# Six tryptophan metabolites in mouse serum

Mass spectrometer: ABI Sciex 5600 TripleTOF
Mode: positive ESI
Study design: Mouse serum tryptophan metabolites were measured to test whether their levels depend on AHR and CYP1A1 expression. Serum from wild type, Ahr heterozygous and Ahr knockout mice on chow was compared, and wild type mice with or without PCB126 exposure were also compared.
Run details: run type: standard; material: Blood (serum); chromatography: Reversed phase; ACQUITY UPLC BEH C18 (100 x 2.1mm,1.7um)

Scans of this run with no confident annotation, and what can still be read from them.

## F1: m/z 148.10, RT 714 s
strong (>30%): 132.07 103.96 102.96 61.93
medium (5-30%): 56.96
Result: Reads as inorganic or metal-containing ion. A better scan would help confirm this. The spectrum may be mixed.

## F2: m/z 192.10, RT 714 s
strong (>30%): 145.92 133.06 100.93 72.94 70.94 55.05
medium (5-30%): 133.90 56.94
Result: Reads as inorganic or metal-containing ion. A better scan would help confirm this.

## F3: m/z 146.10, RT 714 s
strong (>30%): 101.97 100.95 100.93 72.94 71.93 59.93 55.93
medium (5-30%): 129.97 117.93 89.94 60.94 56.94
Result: Reads as inorganic or metal-containing ion. A better scan would help confirm this.
